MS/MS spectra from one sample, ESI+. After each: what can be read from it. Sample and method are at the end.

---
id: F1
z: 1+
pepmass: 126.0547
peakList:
- [80.0495, 22, "C5H6N+"]
- [81.0335, 19, "C5H5O+"]
- [81.0699, 15]
- [82.0652, 13, "C5H8N+"]
- [84.0808, 15]
- [85.0648, 15]
- [96.0681, 11]
- [97.0760, 14]
- [108.0442, 63, "C6H6NO+"]
- [126.0548, 100, "C6H8NO2+ precursor"]
ID: Ion C6H8NO2+, likely [M+H]+ of C6H7NO2; structure open. It comes off at 1.1 min.

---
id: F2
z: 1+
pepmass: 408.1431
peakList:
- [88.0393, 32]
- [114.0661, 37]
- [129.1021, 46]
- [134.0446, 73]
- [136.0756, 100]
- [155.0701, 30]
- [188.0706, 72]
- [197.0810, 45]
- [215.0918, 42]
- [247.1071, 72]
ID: Candidate ion formulas, none certain: C15H26N3O8S+ (100% of fragment height). The first would be C15H25N3O8S as [M+H]+. Assuming C15H26N3O8S+: main product ions: 247.1071 C13H15N2O3+, 215.0918 C10H15O5+, 197.0810 C10H13O4+, 188.0706 C11H10NO2+, 155.0701 C8H11O3+, 136.0756 C8H10NO+, 134.0446 C4H8NO4+, 129.1021 C6H13N2O+, 114.0661 C4H8N3O+, 88.0393 C3H6NO2+. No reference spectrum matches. It comes off at 0.9 min.

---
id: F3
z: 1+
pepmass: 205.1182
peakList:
- [55.0547, 13, "C4H7+"]
- [61.0400, 100]
- [83.0856, 13, "C6H11+"]
- [84.9597, 15]
- [85.0284, 7, "C4H5O2+"]
- [127.0752, 14, "C7H11O2+"]
- [135.0075, 7]
- [145.0858, 19, "C7H13O3+"]
- [163.0025, 21]
- [187.0861, 6]
ID: Ion C8H17N2O4+, likely [M+H]+ of C8H16N2O4; structure open. It comes off at 0.6 min.

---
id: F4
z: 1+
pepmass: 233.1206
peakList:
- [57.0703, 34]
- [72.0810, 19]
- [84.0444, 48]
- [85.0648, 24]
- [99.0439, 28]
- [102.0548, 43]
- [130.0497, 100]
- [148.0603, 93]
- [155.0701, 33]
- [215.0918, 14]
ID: Ion C10H18NO5+, likely [M+H]+ of C10H17NO5; structure open. The selected precursor is its M+1 isotope peak. It comes off at 1.3 min.

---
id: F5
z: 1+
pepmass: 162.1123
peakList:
- [60.0812, 19, "C3H10N+"]
- [72.0446, 9, "C3H6NO+"]
- [84.0444, 22, "C4H6NO+"]
- [85.0284, 9, "C4H5O2+"]
- [98.0599, 7, "C5H8NO+"]
- [102.0912, 8, "C5H12NO+"]
- [103.0388, 29, "C4H7O3+"]
- [114.0548, 10, "C5H8NO2+"]
- [144.0654, 8]
- [162.1124, 100, "C7H16NO3+ precursor"]
ID: Ion formula C7H16NO3+; adduct and structure open. A better scan would help confirm this. It comes off at 0.3 min.

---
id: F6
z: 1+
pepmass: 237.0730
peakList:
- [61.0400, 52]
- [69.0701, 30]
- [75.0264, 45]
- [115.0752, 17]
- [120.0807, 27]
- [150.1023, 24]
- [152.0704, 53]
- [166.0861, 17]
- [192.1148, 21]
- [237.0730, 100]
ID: Losses from the precursor: C6H8O6 to 61.0400. Low-mass fragments fit 115.0752 C6H11O2+, 69.0701 C5H9+. No formula scored well. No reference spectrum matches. It comes off at 1.1 min.

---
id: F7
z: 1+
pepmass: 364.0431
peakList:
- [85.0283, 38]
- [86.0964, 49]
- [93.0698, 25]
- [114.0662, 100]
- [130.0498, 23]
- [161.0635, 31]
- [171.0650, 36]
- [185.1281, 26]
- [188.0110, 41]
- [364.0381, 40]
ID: Losses from the precursor: C6H8O6 to 188.0110. Low-mass fragments fit 130.0498 C5H8NO3+, 114.0662 C4H8N3O+, 93.0698 C7H9+, 86.0964 C5H12N+, 85.0283 C4H5O2+. Often a marker: 86.0964 (leucine or isoleucine immonium); isomers are possible. No formula scored well. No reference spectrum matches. It comes off at 0.7 min.

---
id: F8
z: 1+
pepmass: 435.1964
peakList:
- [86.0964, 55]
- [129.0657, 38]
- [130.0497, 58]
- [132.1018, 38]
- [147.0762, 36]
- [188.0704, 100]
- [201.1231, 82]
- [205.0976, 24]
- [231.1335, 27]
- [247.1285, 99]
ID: Low-mass fragments fit 147.0762 C5H11N2O3+, 132.1018 C6H14NO2+, 130.0497 C5H8NO3+, 129.0657 C5H9N2O2+, 86.0964 C5H12N+. Often a marker: 86.0964 (leucine or isoleucine immonium); isomers are possible. No formula scored well. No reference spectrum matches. It comes off at 0.8 min.

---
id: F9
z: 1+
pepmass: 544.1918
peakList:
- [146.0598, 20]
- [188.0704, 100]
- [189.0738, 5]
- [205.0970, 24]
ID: Candidate ion formulas, none certain: C26H30N3O10+ (96% of fragment height). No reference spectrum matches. It comes off at 1.0 min.

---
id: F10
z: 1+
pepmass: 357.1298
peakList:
- [85.0284, 21, "C4H5O2+"]
- [114.0661, 21]
- [116.0705, 13, "C5H10NO2+"]
- [120.0443, 100, "C7H6NO+"]
- [121.0646, 16, "C8H9O+"]
- [162.0549, 19, "C9H8NO2+"]
- [164.0341, 59, "C8H6NO3+"]
- [180.1015, 22, "C10H14NO2+"]
- [182.0806, 14, "C9H12NO3+"]
- [195.0763, 30, "C9H11N2O3+"]
ID: Ion C15H21N2O8+, likely [M+H]+ of C15H20N2O8; structure open. It comes off at 0.7 min.
Chance of each structure for C15H20N2O8 [M+H]+: O=C(O)CNC(=O)c1ccccc1NC1OC(CO)C(O)C(O)C1O (in silico) 0.13 | O=C(O)CNC(=O)c1ccc(NC2OC(CO)C(O)C(O)C2O)cc1 (in silico) 0.03 | other 0.84

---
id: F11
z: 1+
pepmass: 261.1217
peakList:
- [61.0400, 33]
- [70.0654, 85, "C4H8N+"]
- [86.0964, 29, "C5H12N+"]
- [107.0490, 30, "C7H7O+"]
- [136.0756, 91, "C8H10NO+"]
- [174.0578, 81]
- [188.0704, 40, "C11H10NO2+"]
- [202.0488, 39, "C11H8NO3+"]
- [220.0637, 54]
- [261.1231, 100, "C14H17N2O3+ precursor"]
ID: Ion C14H17N2O3+, likely [M+H]+ of C14H16N2O3; structure open. It comes off at 1.4 min.

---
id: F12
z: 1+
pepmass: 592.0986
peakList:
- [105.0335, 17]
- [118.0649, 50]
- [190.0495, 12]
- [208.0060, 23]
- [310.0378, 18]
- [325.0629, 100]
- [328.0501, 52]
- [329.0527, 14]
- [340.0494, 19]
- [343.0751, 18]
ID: Low-mass fragments fit 118.0649 C8H8N+. No formula scored well. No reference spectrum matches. It comes off at 1.3 min.

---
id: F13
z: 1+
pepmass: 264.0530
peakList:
- [70.0289, 27]
- [84.0443, 23]
- [86.0600, 21]
- [91.0542, 19, "C7H7+"]
- [105.0334, 22, "C7H5O+"]
- [129.0654, 13]
- [130.0497, 100]
- [136.0756, 20]
- [188.0704, 20]
- [189.1019, 14]
ID: Tentative composition C9H14NO6S+. This ion alone may not settle the call. It comes off at 1.3 min.

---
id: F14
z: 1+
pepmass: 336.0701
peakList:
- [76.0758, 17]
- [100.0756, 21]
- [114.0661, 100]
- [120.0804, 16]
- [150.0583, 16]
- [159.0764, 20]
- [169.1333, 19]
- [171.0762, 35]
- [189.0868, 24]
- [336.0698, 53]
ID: Low-mass fragments fit 171.0762 C7H11N2O3+, 159.0764 C6H11N2O3+, 120.0804 C8H10N+, 114.0661 C4H8N3O+, 100.0756 C5H10NO+, 76.0758 C3H10NO+. Often a marker: 120.0804 (phenylalanine immonium); isomers are possible. Candidate ion formulas, none certain: C9H15N5O7P+ (70% of fragment height). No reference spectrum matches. It comes off at 0.5 min.

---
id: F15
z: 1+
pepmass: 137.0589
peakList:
- [67.0545, 25, "C5H7+"]
- [81.0699, 90, "C6H9+"]
- [83.0491, 24, "C5H7O+"]
- [91.0541, 100, "C7H7+"]
- [95.0490, 29, "C6H7O+"]
- [95.0854, 58]
- [109.0647, 26, "C7H9O+"]
- [110.0599, 58]
- [118.0650, 52]
- [137.0596, 36, "C8H9O2+ precursor"]
ID: Ion C8H9O2+, likely [M+H]+ of C8H8O2; structure open. It comes off at 1.3 min.

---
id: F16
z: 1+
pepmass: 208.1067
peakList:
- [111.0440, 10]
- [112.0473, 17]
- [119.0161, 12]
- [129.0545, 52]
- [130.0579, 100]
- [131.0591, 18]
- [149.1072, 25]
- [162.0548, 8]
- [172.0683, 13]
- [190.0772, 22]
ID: Low-mass fragments fit 149.1072 C9H13N2+, 129.0545 C6H9O3+, 111.0440 C6H7O2+. No formula scored well. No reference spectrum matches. It comes off at 0.9 min.

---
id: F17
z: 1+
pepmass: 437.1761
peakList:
- [59.0495, 17, "C3H7O+"]
- [61.0400, 100]
- [107.0490, 5, "C7H7O+"]
- [109.1012, 10, "C8H13+"]
- [114.0660, 10]
- [126.0549, 10, "C6H8NO2+"]
- [137.0960, 12, "C9H13O+"]
- [165.0910, 36, "C10H13O2+"]
- [183.1020, 8, "C10H15O3+"]
- [204.0871, 5, "C8H14NO5+"]
ID: Tentative composition C17H29N2O11+. It comes off at 0.7 min.

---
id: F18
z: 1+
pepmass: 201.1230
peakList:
- [70.0290, 89, "C3H4NO+"]
- [86.0964, 100, "C5H12N+"]
- [125.0232, 21]
- [132.9694, 28]
- [137.0959, 30]
- [154.0862, 22, "C8H12NO2+"]
- [155.1175, 26, "C8H15N2O+"]
- [165.0910, 25]
- [184.0604, 43]
- [184.0963, 21, "C9H14NO3+"]
ID: Tentative composition C9H17N2O3+. It comes off at 0.7 min.

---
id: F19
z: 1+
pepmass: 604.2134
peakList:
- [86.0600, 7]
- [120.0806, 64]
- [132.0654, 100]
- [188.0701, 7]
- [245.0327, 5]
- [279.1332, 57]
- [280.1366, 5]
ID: Low-mass fragments fit 132.0654 C5H10NO3+, 120.0806 C8H10N+, 86.0600 C4H8NO+. Often a marker: 120.0806 (phenylalanine immonium); isomers are possible. Candidate ion formulas, none certain: C28H34N3O12+ (87% of fragment height). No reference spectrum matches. It comes off at 0.9 min.

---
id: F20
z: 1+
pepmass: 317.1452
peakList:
- [114.0661, 68, "C4H8N3O+"]
- [141.0522, 47, "C5H7N3O2+•"]
- [141.0657, 36, "C6H9N2O2+"]
- [174.1235, 42, "C7H16N3O2+"]
- [227.0847, 42]
- [241.1548, 49]
- [256.1286, 41, "C11H18N3O4+"]
- [274.1392, 63, "C11H20N3O5+"]
- [300.1180, 100, "C12H18N3O6+"]
- [317.1448, 54, "C12H21N4O6+ precursor"]
ID: Tentative composition C12H21N4O6+. It comes off at 0.4 min.

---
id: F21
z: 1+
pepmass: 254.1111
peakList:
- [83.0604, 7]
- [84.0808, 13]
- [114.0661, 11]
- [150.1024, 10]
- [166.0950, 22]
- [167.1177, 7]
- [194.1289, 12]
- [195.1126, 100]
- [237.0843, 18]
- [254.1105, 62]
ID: Ion formula C9H17N3NaO4+; adduct and structure open. It comes off at 0.4 min.

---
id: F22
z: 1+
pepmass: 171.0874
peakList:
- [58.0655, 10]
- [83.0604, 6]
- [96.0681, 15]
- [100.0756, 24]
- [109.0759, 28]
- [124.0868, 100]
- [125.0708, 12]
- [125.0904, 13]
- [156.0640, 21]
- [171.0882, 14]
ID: Ion formula C6H11N4O2+; adduct and structure open. It comes off at 0.4 min.

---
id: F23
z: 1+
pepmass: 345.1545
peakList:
- [75.0443, 12, "C3H7O2+"]
- [85.0284, 26, "C4H5O2+"]
- [93.0698, 100, "C7H9+"]
- [107.0854, 16, "C8H11+"]
- [114.0661, 18]
- [123.1167, 19, "C9H15+"]
- [135.1167, 13, "C10H15+"]
- [141.0180, 15, "C6H5O4+"]
- [151.1117, 14, "C10H15O+"]
- [169.0856, 18, "C9H13O3+"]
ID: Tentative composition C16H25O8+. It comes off at 1.2 min.

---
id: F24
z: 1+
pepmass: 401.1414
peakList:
- [70.0654, 7]
- [114.0661, 16]
- [132.0442, 13]
- [199.0213, 6, "C6H8NaO6+"]
- [211.1076, 4]
- [225.1093, 100, "C10H18NaO4+"]
- [226.1112, 5]
- [261.1227, 10]
- [341.0799, 11]
- [401.1440, 10, "C16H26NaO10+ precursor"]
ID: Ion C16H26NaO10+, likely [M+Na]+ of C16H26O10; structure open. A better scan would help confirm this. It comes off at 0.7 min.

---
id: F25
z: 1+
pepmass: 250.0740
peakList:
- [61.0400, 56]
- [76.0217, 67, "C2H6NS+"]
- [107.0490, 56, "C7H7O+"]
- [118.0320, 45, "C4H8NOS+"]
- [119.0160, 55, "C4H7O2S+"]
- [129.0544, 60, "C6H9O3+"]
- [144.0476, 100, "C6H10NOS+"]
- [168.0476, 38, "C8H10NOS+"]
- [204.0685, 57, "C8H14NO3S+"]
- [232.0720, 40]
ID: Ion C9H16NO5S+, likely [M+H]+ of C9H15NO5S; structure open. It comes off at 0.7 min.

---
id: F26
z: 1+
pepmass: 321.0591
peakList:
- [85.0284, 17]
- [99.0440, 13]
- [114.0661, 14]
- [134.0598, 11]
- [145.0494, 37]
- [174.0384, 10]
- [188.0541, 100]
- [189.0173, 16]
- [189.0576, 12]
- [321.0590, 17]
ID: Losses from the precursor: C5H8O4 to 189.0173. Low-mass fragments fit 114.0661 C4H8N3O+, 99.0440 C5H7O2+, 85.0284 C4H5O2+. Candidate ion formulas, none certain: C9H14N4O7P+ (89% of fragment height). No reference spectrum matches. It comes off at 0.4 min.

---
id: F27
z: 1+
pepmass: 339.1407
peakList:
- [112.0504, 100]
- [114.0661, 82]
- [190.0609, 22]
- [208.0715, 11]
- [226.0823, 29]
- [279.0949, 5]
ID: Low-mass fragments fit 114.0661 C4H8N3O+, 112.0504 C4H6N3O+. Candidate ion formulas, none certain: C13H19N6O5+ (85% of fragment height). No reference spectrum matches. It comes off at 0.3 min.

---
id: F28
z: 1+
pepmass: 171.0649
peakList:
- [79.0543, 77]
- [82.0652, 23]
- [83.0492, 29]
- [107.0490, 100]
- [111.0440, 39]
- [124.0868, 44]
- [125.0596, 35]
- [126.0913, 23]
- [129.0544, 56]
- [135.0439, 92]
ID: Losses from the precursor: 2 H2O to 135.0439, C2H2O to 129.0544, C2H4O2 to 111.0440, CH2O2 + H2O to 107.0490. Low-mass fragments fit 129.0544 C6H9O3+, 125.0596 C7H9O2+, 111.0440 C6H7O2+, 107.0490 C7H7O+, 83.0492 C5H7O+, 79.0543 C6H7+. No formula scored well. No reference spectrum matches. It comes off at 0.9 min.

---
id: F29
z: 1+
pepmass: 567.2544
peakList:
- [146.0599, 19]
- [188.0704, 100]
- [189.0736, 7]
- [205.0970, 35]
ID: Candidate ion formulas, none certain: C28H43N2O6S2+ (100% of fragment height). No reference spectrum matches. It comes off at 1.0 min.

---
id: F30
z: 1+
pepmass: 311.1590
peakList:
- [69.0701, 10, "C5H9+"]
- [84.0808, 25, "C5H10N+"]
- [85.0283, 10, "C4H5O2+"]
- [86.0964, 27, "C5H12N+"]
- [100.0757, 11, "C5H10NO+"]
- [115.0753, 13, "C6H11O2+"]
- [140.0704, 23, "C7H10NO2+"]
- [169.1334, 14, "C9H17N2O+"]
- [180.0880, 21]
- [311.1592, 100, "C15H23N2O5+ precursor"]
ID: Tentative composition C15H23N2O5+. The call may need more than this one scan. It comes off at 1.0 min.

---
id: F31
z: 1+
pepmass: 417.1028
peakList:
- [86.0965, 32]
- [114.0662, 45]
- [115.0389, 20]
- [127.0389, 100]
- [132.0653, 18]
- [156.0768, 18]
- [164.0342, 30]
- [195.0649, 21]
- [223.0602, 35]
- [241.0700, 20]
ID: Losses from the precursor: C6H8O6 to 241.0700. Low-mass fragments fit 156.0768 C6H10N3O2+, 132.0653 C5H10NO3+, 127.0389 C6H7O3+, 115.0389 C5H7O3+, 114.0662 C4H8N3O+, 86.0965 C5H12N+. Often a marker: 86.0965 (leucine or isoleucine immonium); isomers are possible. No formula scored well. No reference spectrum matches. It comes off at 0.7 min.

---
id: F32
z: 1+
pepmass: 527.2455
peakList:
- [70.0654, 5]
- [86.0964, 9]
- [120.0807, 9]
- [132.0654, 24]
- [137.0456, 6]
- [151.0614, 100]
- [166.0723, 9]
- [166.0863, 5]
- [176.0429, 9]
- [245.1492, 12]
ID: Low-mass fragments fit 166.0723 C6H8N5O+, 151.0614 C6H7N4O+, 137.0456 C5H5N4O+, 132.0654 C5H10NO3+, 120.0807 C8H10N+, 86.0964 C5H12N+, 70.0654 C4H8N+. No formula scored well. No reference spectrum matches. It comes off at 0.5 min.

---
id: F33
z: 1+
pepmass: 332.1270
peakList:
- [72.0810, 53, "C4H10N+"]
- [90.0549, 27, "C3H8NO2+"]
- [141.0113, 23, "C5H5N2OS+"]
- [156.1017, 14, "C8H14NO2+"]
- [167.0813, 76, "C8H11N2O2+"]
- [169.0065, 30, "C6H5N2O2S+"]
- [187.1075, 100, "C8H15N2O3+"]
- [201.0325, 18, "C7H9N2O3S+"]
- [213.0754, 13, "C10H13O5+"]
- [215.1030, 15, "C9H15N2O4+"]
ID: Tentative composition C13H22N3O5S+. It comes off at 0.9 min.

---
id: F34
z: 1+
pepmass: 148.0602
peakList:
- [59.0495, 9, "C3H7O+"]
- [84.0444, 100, "C4H6NO+"]
- [84.0807, 11]
- [86.0600, 13, "C4H8NO+"]
- [87.0633, 11]
- [91.0542, 30]
- [102.0549, 32, "C4H8NO2+"]
- [119.0491, 23]
- [130.0498, 29, "C5H8NO3+"]
- [130.0861, 9]
ID: Ion C5H10NO4+, likely [M+H]+ of C5H9NO4; structure open. It comes off at 1.3 min.
Chance of each structure for C5H9NO4 [M+H]+: glutamic acid, NC(CCC(=O)O)C(=O)O 0.17 | 4-Hydroxyglutamate semialdehyde, NC(CC(O)C=O)C(=O)O 0.08 | O=C(O)C1NCC(O)C1O 0.04 | other 0.71

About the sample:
Source: Homo sapiens
Acquired on: Q Exactive
Study design: Urine from children with or without type 1 diabetes and with normal weight or overweight was profiled by untargeted LC-MS/MS. The dataset served as a test set for Ion Identity Molecular Networking. Solvent blanks were included.
Clinical group: no diabetes, overweight
Material: urine
Method: C18 RP-UHPLC, positive mode, Q Exactive
Title: IIN - Seed Urine Data
Accession: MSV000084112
